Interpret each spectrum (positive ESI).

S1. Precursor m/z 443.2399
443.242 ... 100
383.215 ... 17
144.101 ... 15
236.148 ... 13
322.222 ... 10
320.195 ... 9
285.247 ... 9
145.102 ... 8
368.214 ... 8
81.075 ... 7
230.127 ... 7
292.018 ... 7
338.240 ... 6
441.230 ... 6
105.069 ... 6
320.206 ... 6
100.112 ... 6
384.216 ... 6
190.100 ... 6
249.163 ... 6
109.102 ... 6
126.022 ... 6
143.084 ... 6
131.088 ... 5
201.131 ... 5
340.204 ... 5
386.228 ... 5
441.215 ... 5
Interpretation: Composition C24H36NaO6+; not identified further. A better scan would help confirm this. Observed at 529 s.

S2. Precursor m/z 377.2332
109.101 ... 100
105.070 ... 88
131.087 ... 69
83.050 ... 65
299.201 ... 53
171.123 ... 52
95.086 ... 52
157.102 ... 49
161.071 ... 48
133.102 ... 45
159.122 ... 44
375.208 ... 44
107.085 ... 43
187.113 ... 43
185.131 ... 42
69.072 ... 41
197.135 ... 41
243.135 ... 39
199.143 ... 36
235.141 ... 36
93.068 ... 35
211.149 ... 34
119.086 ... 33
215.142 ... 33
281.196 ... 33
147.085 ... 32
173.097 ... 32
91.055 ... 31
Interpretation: Likely formula C22H32O5 ([M+H]+, ion C22H33O5+). Observed at 541 s.

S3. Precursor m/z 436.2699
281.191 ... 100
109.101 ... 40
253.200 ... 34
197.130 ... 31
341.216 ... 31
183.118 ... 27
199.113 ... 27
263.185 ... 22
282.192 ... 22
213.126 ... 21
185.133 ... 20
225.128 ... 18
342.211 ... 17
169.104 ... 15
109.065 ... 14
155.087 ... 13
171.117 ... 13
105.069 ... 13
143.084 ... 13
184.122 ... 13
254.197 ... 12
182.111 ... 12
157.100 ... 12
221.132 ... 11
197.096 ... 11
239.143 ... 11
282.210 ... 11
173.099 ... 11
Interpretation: Fragments with one fitting formula: 171.117 C13H15+, 109.101 C8H13+, 109.065 C7H9O+, 105.069 C8H9+. No confident formula. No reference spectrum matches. Observed at 536 s.

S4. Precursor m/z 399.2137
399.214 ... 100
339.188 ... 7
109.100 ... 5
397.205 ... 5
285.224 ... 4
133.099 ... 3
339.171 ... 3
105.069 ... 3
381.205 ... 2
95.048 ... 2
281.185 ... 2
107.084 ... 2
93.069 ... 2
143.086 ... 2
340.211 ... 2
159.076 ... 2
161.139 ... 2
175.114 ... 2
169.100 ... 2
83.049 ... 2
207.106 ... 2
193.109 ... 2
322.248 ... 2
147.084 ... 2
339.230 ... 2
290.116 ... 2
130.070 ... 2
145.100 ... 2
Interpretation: Likely formula C22H32O5 ([M+Na]+, ion C22H32NaO5+). Observed at 543 s.

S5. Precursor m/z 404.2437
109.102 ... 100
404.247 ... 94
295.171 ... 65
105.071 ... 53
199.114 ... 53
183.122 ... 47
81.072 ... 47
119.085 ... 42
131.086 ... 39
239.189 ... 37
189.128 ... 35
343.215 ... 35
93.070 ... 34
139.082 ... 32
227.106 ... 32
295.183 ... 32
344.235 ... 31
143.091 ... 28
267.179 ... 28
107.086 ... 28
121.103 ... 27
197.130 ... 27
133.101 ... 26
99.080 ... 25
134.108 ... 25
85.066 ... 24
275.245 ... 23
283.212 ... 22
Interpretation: Fragments with one fitting formula: 133.101 C10H13+, 131.086 C10H11+, 119.085 C9H11+, 109.102 C8H13+, 107.086 C8H11+, 93.070 C7H9+, 85.066 C5H9O+. No confident formula. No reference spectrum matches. Observed at 513 s.

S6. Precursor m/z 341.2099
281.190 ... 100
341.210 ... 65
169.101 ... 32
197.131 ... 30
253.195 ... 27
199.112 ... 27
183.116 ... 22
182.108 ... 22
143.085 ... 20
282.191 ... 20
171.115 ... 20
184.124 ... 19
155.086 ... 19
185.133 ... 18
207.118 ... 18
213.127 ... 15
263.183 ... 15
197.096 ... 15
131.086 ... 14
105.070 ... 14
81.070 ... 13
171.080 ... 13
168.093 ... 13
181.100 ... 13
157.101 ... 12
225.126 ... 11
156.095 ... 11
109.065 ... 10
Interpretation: Tentative composition C22H29O3+. Confidence 0.76. Observed at 534 s.
Fragment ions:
81.070: C6H9+
105.070: C8H9+
109.065: C7H9O+
131.086: C10H11+
143.085: C11H11+
155.086: C12H11+
157.101: C12H13+
168.093: C13H12+•
169.101: C13H13+
171.080: C12H11O+
181.100: C14H13+
183.116: C14H15+
184.124: C14H16+•
185.133: C14H17+
197.096: C14H13O+
197.131: C15H17+
199.112: C14H15O+
207.118: C16H15+
213.127: C15H17O+
253.195: C19H25+
281.190: C20H25O+
341.210: precursor

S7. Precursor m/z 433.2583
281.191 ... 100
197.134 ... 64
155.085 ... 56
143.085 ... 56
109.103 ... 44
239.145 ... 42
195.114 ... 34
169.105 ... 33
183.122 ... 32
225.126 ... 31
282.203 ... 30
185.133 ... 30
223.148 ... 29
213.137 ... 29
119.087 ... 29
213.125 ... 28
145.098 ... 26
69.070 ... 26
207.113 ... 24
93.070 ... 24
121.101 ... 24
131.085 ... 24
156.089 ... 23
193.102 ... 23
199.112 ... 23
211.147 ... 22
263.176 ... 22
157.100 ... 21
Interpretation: Fragments with one fitting formula: 155.085 C12H11+, 143.085 C11H11+, 131.085 C10H11+, 121.101 C9H13+, 93.070 C7H9+, 69.070 C5H9+. No confident formula. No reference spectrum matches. Observed at 543 s.

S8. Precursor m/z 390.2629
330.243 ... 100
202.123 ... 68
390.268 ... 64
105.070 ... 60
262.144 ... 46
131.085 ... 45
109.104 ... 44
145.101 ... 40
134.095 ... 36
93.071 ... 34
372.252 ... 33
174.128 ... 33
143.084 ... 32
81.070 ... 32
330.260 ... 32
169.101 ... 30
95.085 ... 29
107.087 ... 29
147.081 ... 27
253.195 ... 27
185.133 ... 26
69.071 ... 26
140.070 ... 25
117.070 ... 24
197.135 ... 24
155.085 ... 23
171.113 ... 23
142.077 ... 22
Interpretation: Precursor loses H2O to 372.252, C2H4O2 to 330.243. Formula candidates: C23H36NO4+ 0.88. Top candidate: [M+H]+ of C23H35NO4. If C23H36NO4+: fragment formulas: 372.252 C23H34NO3+, 330.243 C21H32NO2+, 262.144 C15H20NO3+, 253.195 C19H25+, 202.123 C13H16NO+, 185.133 C14H17+, 174.128 C12H16N+, 169.101 C13H13+, 155.085 C12H11+, 147.081 C10H11O+, 145.101 C11H13+, 140.070 C7H10NO2+, 131.085 C10H11+, 117.070 C9H9+, 105.070 C8H9+, 95.085 C7H11+, 81.070 C6H9+, 69.071 C5H9+. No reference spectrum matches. Observed at 539 s.

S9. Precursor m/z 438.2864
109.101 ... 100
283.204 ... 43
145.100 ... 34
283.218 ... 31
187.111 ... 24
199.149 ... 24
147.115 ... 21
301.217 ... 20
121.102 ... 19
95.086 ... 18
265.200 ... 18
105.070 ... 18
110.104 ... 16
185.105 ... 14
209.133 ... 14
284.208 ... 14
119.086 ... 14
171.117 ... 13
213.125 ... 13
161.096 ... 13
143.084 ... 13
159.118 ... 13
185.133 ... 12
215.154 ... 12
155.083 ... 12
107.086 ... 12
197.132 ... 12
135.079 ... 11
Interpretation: Fragments with one fitting formula: 171.117 C13H15+, 145.100 C11H13+, 119.086 C9H11+, 109.101 C8H13+, 107.086 C8H11+, 105.070 C8H9+, 95.086 C7H11+. No confident formula. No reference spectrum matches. Observed at 528 s.

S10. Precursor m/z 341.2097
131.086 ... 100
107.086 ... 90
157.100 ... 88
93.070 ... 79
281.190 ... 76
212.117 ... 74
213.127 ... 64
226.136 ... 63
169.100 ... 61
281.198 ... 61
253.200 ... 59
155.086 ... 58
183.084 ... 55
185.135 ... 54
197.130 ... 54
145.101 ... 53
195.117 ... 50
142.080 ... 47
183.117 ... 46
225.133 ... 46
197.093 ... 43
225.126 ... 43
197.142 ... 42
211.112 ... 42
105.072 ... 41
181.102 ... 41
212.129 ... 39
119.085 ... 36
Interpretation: Likely formula C22H28O3 ([M+H]+, ion C22H29O3+). Confidence 0.73. Observed at 492 s.
Fragment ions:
93.070: C7H9+
107.086: C8H11+
119.085: C9H11+
131.086: C10H11+
145.101: C11H13+
155.086: C12H11+
157.100: C12H13+
181.102: C14H13+
183.117: C14H15+
195.117: C15H15+
211.112: C15H15O+
213.127: C15H17O+
225.126: C16H17O+
226.136: C16H18O+•
281.190: C20H25O+

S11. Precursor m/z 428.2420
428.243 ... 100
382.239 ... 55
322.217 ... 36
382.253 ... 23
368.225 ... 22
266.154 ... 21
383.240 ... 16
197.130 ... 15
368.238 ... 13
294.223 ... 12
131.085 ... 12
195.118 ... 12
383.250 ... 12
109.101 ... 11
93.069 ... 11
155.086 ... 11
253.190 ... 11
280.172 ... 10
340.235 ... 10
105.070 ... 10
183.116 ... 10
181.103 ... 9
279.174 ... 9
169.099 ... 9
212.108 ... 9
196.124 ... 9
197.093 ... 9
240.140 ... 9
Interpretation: Tentative composition C25H34NO5+. Confidence 0.88. Observed at 553 s.
Fragment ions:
93.069: C7H9+
105.070: C8H9+
109.101: C8H13+
131.085: C10H11+
155.086: C12H11+
183.116: C14H15+
195.118: C15H15+
196.124: C15H16+•
212.108: C14H14NO+
240.140: C16H18NO+
266.154: C18H20NO+
279.174: C20H23O+
294.223: C21H28N+
322.217: C22H28NO+
382.239: C24H32NO3+
428.243: precursor

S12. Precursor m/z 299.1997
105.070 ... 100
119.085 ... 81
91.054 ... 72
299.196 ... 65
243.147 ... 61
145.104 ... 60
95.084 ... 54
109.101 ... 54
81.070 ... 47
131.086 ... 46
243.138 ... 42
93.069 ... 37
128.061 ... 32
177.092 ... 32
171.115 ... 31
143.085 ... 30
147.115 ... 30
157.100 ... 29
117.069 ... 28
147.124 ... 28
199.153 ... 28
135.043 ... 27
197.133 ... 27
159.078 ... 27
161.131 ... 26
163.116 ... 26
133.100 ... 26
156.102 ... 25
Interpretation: Precursor loses C4H8 to 243.138. Fragments with one fitting formula: 143.085 C11H11+, 131.086 C10H11+, 119.085 C9H11+, 117.069 C9H9+, 109.101 C8H13+, 105.070 C8H9+, 91.054 C7H7+, 81.070 C6H9+. Possible markers: 91.054 (benzyl or tropylium). No confident formula. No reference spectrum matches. Observed at 532 s.

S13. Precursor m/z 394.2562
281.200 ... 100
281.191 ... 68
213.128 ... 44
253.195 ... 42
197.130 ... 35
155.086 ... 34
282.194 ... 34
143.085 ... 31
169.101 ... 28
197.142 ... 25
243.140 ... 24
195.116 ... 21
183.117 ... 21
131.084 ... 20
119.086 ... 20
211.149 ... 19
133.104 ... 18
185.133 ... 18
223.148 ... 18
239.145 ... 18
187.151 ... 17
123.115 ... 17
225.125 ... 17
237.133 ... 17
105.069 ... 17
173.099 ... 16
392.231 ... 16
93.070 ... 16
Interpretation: Tentative composition C22H36NO5+. A better scan would help confirm this. Confidence 0.89. Observed at 506 s.
Fragment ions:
93.070: C7H9+
105.069: C8H9+
119.086: C9H11+
143.085: C11H11+
155.086: C12H11+
169.101: C13H13+
183.117: C14H15+
185.133: C14H17+
195.116: C15H15+
211.149: C16H19+
213.128: C15H17O+
253.195: C19H25+
281.191: C20H25O+

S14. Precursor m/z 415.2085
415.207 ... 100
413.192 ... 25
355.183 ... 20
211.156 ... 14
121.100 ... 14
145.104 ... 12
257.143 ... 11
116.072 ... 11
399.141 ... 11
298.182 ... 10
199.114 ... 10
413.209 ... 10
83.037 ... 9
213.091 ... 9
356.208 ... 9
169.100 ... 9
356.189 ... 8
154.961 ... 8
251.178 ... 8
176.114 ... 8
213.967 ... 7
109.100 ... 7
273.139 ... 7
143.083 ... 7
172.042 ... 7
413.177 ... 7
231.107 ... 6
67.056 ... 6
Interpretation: Composition C22H32NaO6+; not identified further. Observed at 488 s.

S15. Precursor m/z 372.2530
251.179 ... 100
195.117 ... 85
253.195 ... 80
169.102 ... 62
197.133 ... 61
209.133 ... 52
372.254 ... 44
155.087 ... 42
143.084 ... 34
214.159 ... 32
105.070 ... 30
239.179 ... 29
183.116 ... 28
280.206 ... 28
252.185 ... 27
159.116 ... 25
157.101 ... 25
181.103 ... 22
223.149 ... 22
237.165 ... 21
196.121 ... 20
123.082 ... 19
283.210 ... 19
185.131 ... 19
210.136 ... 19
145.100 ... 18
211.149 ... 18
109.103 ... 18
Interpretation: Tentative composition C23H34NO3+. Confidence 0.77. Observed at 527 s.
Fragment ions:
105.070: C8H9+
157.101: C12H13+
159.116: C12H15+
169.102: C13H13+
183.116: C14H15+
195.117: C15H15+
197.133: C15H17+
209.133: C16H17+
211.149: C16H19+
214.159: C15H20N+
239.179: C18H23+
251.179: C19H23+
253.195: C19H25+
280.206: C20H26N+
372.254: precursor

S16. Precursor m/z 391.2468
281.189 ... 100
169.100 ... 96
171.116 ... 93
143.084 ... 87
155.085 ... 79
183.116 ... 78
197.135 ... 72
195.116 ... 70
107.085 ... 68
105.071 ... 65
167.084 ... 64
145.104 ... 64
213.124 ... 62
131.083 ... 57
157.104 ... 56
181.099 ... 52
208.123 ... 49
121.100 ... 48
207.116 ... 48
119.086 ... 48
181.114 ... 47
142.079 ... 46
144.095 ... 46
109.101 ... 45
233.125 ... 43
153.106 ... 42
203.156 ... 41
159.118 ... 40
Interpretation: Likely formula C23H34O5 ([M+H]+, ion C23H35O5+). Observed at 494 s.

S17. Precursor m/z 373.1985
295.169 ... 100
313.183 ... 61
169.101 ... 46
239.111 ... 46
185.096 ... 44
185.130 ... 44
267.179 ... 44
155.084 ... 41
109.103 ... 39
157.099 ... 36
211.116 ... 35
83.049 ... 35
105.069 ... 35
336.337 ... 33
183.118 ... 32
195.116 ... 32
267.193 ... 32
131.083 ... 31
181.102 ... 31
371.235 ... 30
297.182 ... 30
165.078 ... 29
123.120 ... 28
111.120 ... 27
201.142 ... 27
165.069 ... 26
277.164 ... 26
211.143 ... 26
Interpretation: Tentative composition C20H30NaO5+. Observed at 554 s.

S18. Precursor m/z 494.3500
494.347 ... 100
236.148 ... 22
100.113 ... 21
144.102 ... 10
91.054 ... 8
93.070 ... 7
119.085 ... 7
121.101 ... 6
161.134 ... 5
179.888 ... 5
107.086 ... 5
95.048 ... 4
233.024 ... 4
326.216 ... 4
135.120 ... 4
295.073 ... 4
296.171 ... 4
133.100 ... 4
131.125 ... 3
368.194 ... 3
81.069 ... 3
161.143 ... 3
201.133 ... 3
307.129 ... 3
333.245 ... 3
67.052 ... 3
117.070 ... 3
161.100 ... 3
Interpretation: Tentative composition C28H48NO6+. A better scan would help confirm this. Confidence 0.67. Observed at 524 s.
Fragment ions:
81.069: C6H9+
91.054: C7H7+
93.070: C7H9+
100.113: C6H14N+
107.086: C8H11+
117.070: C9H9+
119.085: C9H11+
121.101: C9H13+
133.100: C10H13+
144.102: C7H14NO2+
236.148: C10H22NO5+
494.347: precursor

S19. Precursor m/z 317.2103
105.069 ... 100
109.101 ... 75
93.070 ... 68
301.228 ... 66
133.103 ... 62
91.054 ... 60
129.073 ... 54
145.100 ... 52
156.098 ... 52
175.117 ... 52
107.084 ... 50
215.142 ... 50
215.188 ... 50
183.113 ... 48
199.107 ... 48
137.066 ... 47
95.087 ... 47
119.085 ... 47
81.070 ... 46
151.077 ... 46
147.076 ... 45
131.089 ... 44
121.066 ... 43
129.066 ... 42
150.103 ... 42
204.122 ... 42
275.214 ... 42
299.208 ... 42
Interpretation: Likely formula C20H28O3 ([M+H]+, ion C20H29O3+). Some main peaks are unassigned, so the spectrum may be mixed. Observed at 522 s.

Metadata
Sample origin: Dictyotales
MS platform: UHPLC-ESI-MS qTof
Preparation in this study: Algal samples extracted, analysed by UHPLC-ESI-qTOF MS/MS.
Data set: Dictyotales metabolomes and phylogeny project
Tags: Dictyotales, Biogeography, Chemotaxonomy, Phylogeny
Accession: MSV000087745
